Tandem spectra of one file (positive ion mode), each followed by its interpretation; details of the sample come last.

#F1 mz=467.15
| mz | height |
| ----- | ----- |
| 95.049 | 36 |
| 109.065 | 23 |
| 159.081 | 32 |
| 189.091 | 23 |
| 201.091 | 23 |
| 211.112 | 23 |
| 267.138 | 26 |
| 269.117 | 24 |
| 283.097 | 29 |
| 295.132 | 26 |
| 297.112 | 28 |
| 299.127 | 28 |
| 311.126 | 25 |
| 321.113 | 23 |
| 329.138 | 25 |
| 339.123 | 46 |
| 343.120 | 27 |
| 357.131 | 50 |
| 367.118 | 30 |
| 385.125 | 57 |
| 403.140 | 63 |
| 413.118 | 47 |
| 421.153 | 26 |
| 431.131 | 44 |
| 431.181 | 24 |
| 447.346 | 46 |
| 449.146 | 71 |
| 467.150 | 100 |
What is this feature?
Low-mass fragments fit 109.065 C7H9O+, 95.049 C6H7O+. tR 227 s.

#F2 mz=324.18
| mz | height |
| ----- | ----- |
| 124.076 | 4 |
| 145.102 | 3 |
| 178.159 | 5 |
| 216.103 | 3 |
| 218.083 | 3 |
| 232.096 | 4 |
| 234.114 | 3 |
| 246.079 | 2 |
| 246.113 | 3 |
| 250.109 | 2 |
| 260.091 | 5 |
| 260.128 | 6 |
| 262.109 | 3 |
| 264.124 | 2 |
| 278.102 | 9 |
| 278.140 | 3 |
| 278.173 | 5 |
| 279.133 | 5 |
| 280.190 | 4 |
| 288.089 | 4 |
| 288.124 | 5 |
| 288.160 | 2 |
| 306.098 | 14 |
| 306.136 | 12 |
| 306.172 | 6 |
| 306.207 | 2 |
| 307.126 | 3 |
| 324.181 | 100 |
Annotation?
Low-mass fragments fit 124.076 C7H10NO+. tR 195 s.

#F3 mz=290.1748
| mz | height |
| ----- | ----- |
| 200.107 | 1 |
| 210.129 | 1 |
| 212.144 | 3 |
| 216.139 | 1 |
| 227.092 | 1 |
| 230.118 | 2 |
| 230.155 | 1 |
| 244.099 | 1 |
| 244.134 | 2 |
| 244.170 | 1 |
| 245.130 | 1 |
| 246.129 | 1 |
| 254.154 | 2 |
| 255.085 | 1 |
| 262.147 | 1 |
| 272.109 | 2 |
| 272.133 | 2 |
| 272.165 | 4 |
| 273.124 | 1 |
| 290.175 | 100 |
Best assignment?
Not annotated. tR 198 s.

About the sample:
Source given for the study: environmental samples
MS platform: Q Exactive
Study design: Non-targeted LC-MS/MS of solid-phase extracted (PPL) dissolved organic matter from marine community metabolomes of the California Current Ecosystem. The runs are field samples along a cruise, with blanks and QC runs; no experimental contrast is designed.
Material: seawater dissolved organic matter
Method: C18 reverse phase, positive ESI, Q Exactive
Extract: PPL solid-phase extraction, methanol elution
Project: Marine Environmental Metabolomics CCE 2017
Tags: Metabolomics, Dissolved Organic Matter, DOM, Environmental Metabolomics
